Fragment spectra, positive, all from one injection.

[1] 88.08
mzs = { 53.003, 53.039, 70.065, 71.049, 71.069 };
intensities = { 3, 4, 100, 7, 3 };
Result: No confident formula. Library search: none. Eluted at 874 s.

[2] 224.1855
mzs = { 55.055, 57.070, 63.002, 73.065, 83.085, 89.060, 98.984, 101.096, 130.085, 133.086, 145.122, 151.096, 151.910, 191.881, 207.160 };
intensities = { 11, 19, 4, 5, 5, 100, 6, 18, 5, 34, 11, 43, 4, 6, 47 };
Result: No confident formula. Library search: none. Eluted at 882 s.

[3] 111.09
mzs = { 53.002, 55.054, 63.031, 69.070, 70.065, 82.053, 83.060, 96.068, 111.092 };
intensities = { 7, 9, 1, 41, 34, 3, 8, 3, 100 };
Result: Fragments with one fitting formula: 70.065 C4H8N+, 69.070 C5H9+, 55.054 C4H7+. Possible markers: 70.065 (proline immonium). No confident formula. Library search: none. Eluted at 886 s.

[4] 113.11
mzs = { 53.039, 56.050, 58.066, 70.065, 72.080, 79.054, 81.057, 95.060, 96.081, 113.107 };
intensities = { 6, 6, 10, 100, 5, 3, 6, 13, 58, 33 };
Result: No confident formula. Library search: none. Eluted at 869 s.

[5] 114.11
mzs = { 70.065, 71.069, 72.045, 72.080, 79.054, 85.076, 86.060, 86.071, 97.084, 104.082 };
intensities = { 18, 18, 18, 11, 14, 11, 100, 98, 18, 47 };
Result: No confident formula. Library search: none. Eluted at 880 s.

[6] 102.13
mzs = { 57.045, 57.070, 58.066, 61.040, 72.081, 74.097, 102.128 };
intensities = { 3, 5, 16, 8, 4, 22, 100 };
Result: Fragments with one fitting formula: 58.066 C3H8N+. No confident formula. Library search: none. Eluted at 887 s.

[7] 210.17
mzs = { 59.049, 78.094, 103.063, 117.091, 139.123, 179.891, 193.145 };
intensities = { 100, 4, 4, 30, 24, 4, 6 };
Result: Fragments with one fitting formula: 139.123 C8H15N2+. No confident formula. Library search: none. Eluted at 877 s.

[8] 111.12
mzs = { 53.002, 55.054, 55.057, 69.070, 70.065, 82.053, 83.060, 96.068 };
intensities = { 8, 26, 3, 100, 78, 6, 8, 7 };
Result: No confident formula. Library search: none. Eluted at 876 s.

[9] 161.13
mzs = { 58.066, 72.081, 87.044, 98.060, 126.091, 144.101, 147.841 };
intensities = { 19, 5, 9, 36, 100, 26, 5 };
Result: Fragments with one fitting formula: 87.044 C4H7O2+, 58.066 C3H8N+. No confident formula. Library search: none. Eluted at 888 s.

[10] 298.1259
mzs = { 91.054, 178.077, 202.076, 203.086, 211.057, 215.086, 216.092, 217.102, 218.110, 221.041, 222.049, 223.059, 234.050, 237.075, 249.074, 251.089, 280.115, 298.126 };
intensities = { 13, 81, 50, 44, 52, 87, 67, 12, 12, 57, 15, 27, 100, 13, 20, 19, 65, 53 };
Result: Fragments with one fitting formula: 91.054 C7H7+. No confident formula. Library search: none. Eluted at 879 s.

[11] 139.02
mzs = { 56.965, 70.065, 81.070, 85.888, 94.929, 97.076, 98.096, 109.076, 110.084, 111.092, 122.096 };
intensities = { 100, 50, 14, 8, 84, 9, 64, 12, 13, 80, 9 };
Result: No confident formula. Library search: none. Eluted at 883 s.

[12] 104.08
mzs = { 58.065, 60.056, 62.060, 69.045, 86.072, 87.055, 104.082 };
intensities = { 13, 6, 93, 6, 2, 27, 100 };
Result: Fragments with one fitting formula: 87.055 C3H7N2O+, 58.065 C3H8N+. No confident formula. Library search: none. Eluted at 870 s.

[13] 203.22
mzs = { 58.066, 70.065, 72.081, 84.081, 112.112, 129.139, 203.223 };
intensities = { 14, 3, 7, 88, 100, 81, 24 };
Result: No confident formula. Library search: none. Eluted at 887 s.

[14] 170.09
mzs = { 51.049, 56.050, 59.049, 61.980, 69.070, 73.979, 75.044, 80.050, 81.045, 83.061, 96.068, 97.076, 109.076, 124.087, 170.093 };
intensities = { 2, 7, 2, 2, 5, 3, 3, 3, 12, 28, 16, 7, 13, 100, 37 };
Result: Fragments with one fitting formula: 56.050 C3H6N+. No confident formula. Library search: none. Eluted at 887 s.

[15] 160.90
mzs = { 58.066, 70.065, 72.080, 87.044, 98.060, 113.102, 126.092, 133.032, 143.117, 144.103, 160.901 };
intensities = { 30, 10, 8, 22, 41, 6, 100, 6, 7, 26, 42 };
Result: No confident formula. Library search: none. Eluted at 870 s.

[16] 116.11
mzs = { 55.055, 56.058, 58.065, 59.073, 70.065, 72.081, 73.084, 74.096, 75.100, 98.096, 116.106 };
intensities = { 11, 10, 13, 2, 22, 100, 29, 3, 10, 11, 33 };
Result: No confident formula. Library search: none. Eluted at 890 s.

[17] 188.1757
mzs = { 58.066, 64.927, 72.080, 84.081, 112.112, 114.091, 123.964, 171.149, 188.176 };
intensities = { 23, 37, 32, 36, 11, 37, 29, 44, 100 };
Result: Fragments with one fitting formula: 171.149 C9H19N2O+, 114.091 C6H12NO+, 84.081 C5H10N+. Possible markers: 84.081 (lysine or pipecolate immonium). No confident formula. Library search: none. Eluted at 869 s.

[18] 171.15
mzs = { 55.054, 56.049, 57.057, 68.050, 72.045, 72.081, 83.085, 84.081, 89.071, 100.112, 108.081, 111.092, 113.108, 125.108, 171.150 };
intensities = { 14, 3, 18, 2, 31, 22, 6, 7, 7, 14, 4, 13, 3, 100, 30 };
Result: Fragments with one fitting formula: 125.108 C7H13N2+, 72.081 C4H10N+, 72.045 C3H6NO+. No confident formula. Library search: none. Eluted at 878 s.

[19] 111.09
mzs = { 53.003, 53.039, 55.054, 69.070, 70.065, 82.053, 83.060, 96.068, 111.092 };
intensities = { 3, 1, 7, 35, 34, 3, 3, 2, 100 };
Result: Fragments with one fitting formula: 70.065 C4H8N+, 69.070 C5H9+, 55.054 C4H7+. Possible markers: 70.065 (proline immonium). No confident formula. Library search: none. Eluted at 869 s.

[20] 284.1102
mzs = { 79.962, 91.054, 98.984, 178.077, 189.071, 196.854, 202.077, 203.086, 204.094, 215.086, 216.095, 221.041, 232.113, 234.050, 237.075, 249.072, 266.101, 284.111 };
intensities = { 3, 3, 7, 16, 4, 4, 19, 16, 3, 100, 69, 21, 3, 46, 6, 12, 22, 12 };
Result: No confident formula. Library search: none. Eluted at 886 s.

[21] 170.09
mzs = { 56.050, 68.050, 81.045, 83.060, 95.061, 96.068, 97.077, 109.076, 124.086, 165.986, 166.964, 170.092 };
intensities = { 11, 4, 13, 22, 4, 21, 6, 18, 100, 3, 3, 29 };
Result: Fragments with one fitting formula: 56.050 C3H6N+. No confident formula. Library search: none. Eluted at 871 s.

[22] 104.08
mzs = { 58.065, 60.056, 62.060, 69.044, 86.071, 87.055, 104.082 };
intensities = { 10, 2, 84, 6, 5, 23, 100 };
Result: Fragments with one fitting formula: 87.055 C3H7N2O+, 86.071 C3H8N3+, 58.065 C3H8N+. No confident formula. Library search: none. Eluted at 885 s.

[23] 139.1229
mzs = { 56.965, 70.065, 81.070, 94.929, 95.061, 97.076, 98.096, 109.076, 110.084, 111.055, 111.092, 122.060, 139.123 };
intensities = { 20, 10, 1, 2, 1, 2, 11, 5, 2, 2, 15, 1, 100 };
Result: Fragments with one fitting formula: 111.092 C6H11N2+, 98.096 C6H12N+, 70.065 C4H8N+. Possible markers: 70.065 (proline immonium). No confident formula. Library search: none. Eluted at 871 s.

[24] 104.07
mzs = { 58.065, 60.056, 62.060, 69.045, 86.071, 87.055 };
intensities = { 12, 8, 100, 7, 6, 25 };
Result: Fragments with one fitting formula: 62.060 C2H8NO+, 58.065 C3H8N+. No confident formula. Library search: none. Eluted at 881 s.

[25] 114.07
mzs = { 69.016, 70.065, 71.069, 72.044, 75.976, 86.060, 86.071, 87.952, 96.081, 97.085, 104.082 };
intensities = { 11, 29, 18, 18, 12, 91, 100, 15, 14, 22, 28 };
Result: No confident formula. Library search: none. Eluted at 884 s.

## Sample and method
Organism or sample type: Homo sapiens
Instrument: Q Exactive
Study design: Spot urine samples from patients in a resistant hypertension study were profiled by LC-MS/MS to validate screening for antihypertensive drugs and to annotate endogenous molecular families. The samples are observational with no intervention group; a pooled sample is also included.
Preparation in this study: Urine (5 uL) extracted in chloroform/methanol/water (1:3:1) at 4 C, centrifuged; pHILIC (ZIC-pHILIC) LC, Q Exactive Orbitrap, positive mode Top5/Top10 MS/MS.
Clinical group: resistant hypertension patients
Extract: chloroform/methanol/water (1:3:1)
Material: urine
Method: pHILIC, Q Exactive, positive mode MS/MS
Smoking: NonSmoker
Title: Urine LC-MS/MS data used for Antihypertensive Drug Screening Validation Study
